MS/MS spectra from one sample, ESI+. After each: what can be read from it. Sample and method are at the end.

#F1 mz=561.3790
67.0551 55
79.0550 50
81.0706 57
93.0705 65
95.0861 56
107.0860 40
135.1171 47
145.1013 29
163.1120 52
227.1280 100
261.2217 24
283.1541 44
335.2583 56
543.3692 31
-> C33H53O7+; most likely C33H52O7 as [M+H]+. No structure assigned. CE 27.5.
Annotated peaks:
m/z 543.3692 C33H51O6+ (loss of H2O)
m/z 335.2583 C21H35O3+
m/z 283.1541 C15H23O5+
m/z 261.2217 C18H29O+
m/z 227.1280 C12H19O4+
m/z 163.1120 C11H15O+
m/z 145.1013 C11H13+
m/z 135.1171 C10H15+
m/z 107.0860 C8H11+
m/z 95.0861 C7H11+
m/z 93.0705 C7H9+
m/z 81.0706 C6H9+
m/z 79.0550 C6H7+
m/z 67.0551 C5H7+

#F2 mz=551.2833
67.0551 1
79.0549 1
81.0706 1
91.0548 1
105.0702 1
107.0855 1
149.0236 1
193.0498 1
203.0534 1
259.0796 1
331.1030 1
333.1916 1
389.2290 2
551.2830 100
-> Best ion formula, uncertain: C27H44NaO10+. CE 27.5.
Annotated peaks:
m/z 551.2830 precursor
m/z 333.1916 C16H29O7+
m/z 331.1030 C14H19O9+
m/z 259.0796 C9H16NaO7+
m/z 203.0534 C6H12NaO6+
m/z 193.0498 C10H9O4+
m/z 149.0236 C8H5O3+
m/z 107.0855 C8H11+
m/z 105.0702 C8H9+
m/z 91.0548 C7H7+
m/z 81.0706 C6H9+
m/z 79.0549 C6H7+
m/z 67.0551 C5H7+

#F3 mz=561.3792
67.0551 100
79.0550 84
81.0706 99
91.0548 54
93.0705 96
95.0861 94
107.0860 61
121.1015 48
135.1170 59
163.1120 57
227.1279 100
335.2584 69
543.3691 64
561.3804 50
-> C33H53O7+; most likely C33H52O7 as [M+H]+. No structure assigned. CE 27.5.
Annotated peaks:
m/z 561.3804 precursor
m/z 543.3691 C33H51O6+ (loss of H2O)
m/z 335.2584 C21H35O3+
m/z 227.1279 C12H19O4+
m/z 163.1120 C11H15O+
m/z 135.1170 C10H15+
m/z 121.1015 C9H13+
m/z 107.0860 C8H11+
m/z 95.0861 C7H11+
m/z 93.0705 C7H9+
m/z 91.0548 C7H7+
m/z 81.0706 C6H9+
m/z 79.0550 C6H7+
m/z 67.0551 C5H7+

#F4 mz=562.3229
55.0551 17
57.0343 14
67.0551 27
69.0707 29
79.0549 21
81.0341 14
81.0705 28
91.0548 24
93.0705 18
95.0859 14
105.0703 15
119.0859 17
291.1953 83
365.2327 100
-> C27H48NO11+; most likely C27H44O11 as [M+NH4]+. No structure assigned. CE 27.5.
Annotated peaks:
m/z 365.2327 C21H33O5+
m/z 291.1953 C18H27O3+
m/z 119.0859 C9H11+
m/z 105.0703 C8H9+
m/z 95.0859 C7H11+
m/z 93.0705 C7H9+
m/z 91.0548 C7H7+
m/z 81.0705 C6H9+
m/z 81.0341 C5H5O+
m/z 79.0549 C6H7+
m/z 69.0707 C5H9+
m/z 67.0551 C5H7+
m/z 57.0343 C3H5O+
m/z 55.0551 C4H7+

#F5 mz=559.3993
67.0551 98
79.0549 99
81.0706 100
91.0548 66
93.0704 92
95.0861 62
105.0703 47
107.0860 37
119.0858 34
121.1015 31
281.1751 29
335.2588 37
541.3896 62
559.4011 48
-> Best ion formula, uncertain: C34H55O6+. CE 27.5.
Annotated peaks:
m/z 559.4011 precursor
m/z 541.3896 C34H53O5+ (loss of H2O)
m/z 335.2588 C21H35O3+
m/z 281.1751 C16H25O4+
m/z 121.1015 C9H13+
m/z 119.0858 C9H11+
m/z 107.0860 C8H11+
m/z 105.0703 C8H9+
m/z 95.0861 C7H11+
m/z 93.0704 C7H9+
m/z 91.0548 C7H7+
m/z 81.0706 C6H9+
m/z 79.0549 C6H7+
m/z 67.0551 C5H7+

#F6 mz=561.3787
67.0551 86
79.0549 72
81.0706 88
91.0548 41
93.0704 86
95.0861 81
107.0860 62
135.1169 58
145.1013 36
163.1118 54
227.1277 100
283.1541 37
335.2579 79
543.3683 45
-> C33H53O7+; most likely C33H52O7 as [M+H]+. No structure assigned. CE 27.5.
Annotated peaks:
m/z 543.3683 C33H51O6+ (loss of H2O)
m/z 335.2579 C21H35O3+
m/z 283.1541 C15H23O5+
m/z 227.1277 C12H19O4+
m/z 163.1118 C11H15O+
m/z 145.1013 C11H13+
m/z 135.1169 C10H15+
m/z 107.0860 C8H11+
m/z 95.0861 C7H11+
m/z 93.0704 C7H9+
m/z 91.0548 C7H7+
m/z 81.0706 C6H9+
m/z 79.0549 C6H7+
m/z 67.0551 C5H7+

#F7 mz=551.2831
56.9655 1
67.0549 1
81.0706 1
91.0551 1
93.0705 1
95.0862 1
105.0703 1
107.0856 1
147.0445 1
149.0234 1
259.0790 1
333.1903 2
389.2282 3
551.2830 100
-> C27H44NaO10+; most likely C27H44O10 as [M+Na]+. No structure assigned. CE 27.5.
Annotated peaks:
m/z 551.2830 precursor
m/z 259.0790 C9H16NaO7+
m/z 149.0234 C8H5O3+
m/z 147.0445 C9H7O2+
m/z 107.0856 C8H11+
m/z 105.0703 C8H9+
m/z 95.0862 C7H11+
m/z 93.0705 C7H9+
m/z 91.0551 C7H7+
m/z 81.0706 C6H9+
m/z 67.0549 C5H7+

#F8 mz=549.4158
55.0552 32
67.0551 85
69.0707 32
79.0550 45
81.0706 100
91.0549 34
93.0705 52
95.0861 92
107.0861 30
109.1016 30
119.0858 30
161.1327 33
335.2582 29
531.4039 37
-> Best ion formula, uncertain: C33H57O6+. CE 27.5.
Annotated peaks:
m/z 531.4039 C33H55O5+ (loss of H2O)
m/z 335.2582 C21H35O3+
m/z 161.1327 C12H17+
m/z 119.0858 C9H11+
m/z 109.1016 C8H13+
m/z 107.0861 C8H11+
m/z 95.0861 C7H11+
m/z 93.0705 C7H9+
m/z 91.0549 C7H7+
m/z 81.0706 C6H9+
m/z 79.0550 C6H7+
m/z 69.0707 C5H9+
m/z 67.0551 C5H7+
m/z 55.0552 C4H7+

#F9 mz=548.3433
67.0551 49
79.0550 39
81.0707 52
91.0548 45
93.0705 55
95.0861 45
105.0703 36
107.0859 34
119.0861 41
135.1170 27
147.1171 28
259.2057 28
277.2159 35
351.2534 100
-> A weak lead: MGMG 18:3;O, C27H46O10, [M+NH4]+. CE 27.5.
Annotated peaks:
m/z 351.2534 C21H35O4+
m/z 277.2159 C18H29O2+
m/z 259.2057 C18H27O+
m/z 147.1171 C11H15+
m/z 135.1170 C10H15+
m/z 119.0861 C9H11+
m/z 107.0859 C8H11+
m/z 105.0703 C8H9+
m/z 95.0861 C7H11+
m/z 93.0705 C7H9+
m/z 91.0548 C7H7+
m/z 81.0707 C6H9+
m/z 79.0550 C6H7+
m/z 67.0551 C5H7+

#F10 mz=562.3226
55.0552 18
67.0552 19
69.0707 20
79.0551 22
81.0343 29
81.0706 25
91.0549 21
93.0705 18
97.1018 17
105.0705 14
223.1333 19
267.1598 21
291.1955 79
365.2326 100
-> C27H48NO11+; most likely C27H44O11 as [M+NH4]+. No structure assigned. CE 27.5.
Annotated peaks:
m/z 365.2326 C21H33O5+
m/z 291.1955 C18H27O3+
m/z 267.1598 C15H23O4+
m/z 223.1333 C13H19O3+
m/z 105.0705 C8H9+
m/z 97.1018 C7H13+
m/z 93.0705 C7H9+
m/z 91.0549 C7H7+
m/z 81.0706 C6H9+
m/z 81.0343 C5H5O+
m/z 79.0551 C6H7+
m/z 69.0707 C5H9+
m/z 67.0552 C5H7+
m/z 55.0552 C4H7+

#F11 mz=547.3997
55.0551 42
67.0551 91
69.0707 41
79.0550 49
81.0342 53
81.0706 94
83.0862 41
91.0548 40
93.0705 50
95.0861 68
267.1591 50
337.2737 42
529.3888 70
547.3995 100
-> Best ion formula, uncertain: C33H55O6+. CE 27.5.
Annotated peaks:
m/z 547.3995 precursor
m/z 529.3888 C33H53O5+ (loss of H2O)
m/z 337.2737 C21H37O3+
m/z 267.1591 C15H23O4+
m/z 95.0861 C7H11+
m/z 93.0705 C7H9+
m/z 91.0548 C7H7+
m/z 83.0862 C6H11+
m/z 81.0706 C6H9+
m/z 81.0342 C5H5O+
m/z 79.0550 C6H7+
m/z 69.0707 C5H9+
m/z 67.0551 C5H7+
m/z 55.0551 C4H7+

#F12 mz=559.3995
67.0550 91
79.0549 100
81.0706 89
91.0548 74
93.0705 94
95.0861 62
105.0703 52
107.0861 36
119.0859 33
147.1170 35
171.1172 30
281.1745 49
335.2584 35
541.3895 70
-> Best ion formula, uncertain: C34H55O6+. CE 27.5.
Annotated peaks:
m/z 541.3895 C34H53O5+ (loss of H2O)
m/z 335.2584 C21H35O3+
m/z 281.1745 C16H25O4+
m/z 171.1172 C13H15+
m/z 147.1170 C11H15+
m/z 119.0859 C9H11+
m/z 107.0861 C8H11+
m/z 105.0703 C8H9+
m/z 95.0861 C7H11+
m/z 93.0705 C7H9+
m/z 91.0548 C7H7+
m/z 81.0706 C6H9+
m/z 79.0549 C6H7+
m/z 67.0550 C5H7+

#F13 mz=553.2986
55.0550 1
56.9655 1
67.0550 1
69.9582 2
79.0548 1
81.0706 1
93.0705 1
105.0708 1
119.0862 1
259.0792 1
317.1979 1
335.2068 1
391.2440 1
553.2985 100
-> Low-mass fragments fit 119.0862 C9H11+, 93.0705 C7H9+, 79.0548 C6H7+. Formula: undetermined. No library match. CE 27.5.

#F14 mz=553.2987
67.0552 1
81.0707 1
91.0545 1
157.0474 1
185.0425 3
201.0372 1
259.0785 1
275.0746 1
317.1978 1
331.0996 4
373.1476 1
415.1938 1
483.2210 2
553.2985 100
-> A weak lead: MGMG 18:3;O, C27H46O10, [M+Na]+. CE 27.5.
Annotated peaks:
m/z 553.2985 precursor
m/z 483.2210 C22H36NaO10+ (loss of C5H10)
m/z 415.1938 C18H32NaO9+
m/z 373.1476 C15H26NaO9+
m/z 331.0996 C12H20NaO9+
m/z 275.0746 C9H16NaO8+
m/z 259.0785 C9H16NaO7+
m/z 201.0372 C6H10NaO6+
m/z 185.0425 C6H10NaO5+
m/z 157.0474 C5H10NaO4+
m/z 91.0545 C7H7+
m/z 81.0707 C6H9+
m/z 67.0552 C5H7+

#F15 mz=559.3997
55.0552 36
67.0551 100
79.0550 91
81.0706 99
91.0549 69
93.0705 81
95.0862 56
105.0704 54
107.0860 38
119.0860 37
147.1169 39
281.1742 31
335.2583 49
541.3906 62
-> Best ion formula, uncertain: C34H55O6+. CE 27.5.
Annotated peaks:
m/z 541.3906 C34H53O5+ (loss of H2O)
m/z 335.2583 C21H35O3+
m/z 147.1169 C11H15+
m/z 119.0860 C9H11+
m/z 107.0860 C8H11+
m/z 105.0704 C8H9+
m/z 95.0862 C7H11+
m/z 93.0705 C7H9+
m/z 91.0549 C7H7+
m/z 81.0706 C6H9+
m/z 79.0550 C6H7+
m/z 67.0551 C5H7+
m/z 55.0552 C4H7+

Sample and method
Organism listed for the study: Phyllostachys edulis
MS platform: Q Exactive
Title: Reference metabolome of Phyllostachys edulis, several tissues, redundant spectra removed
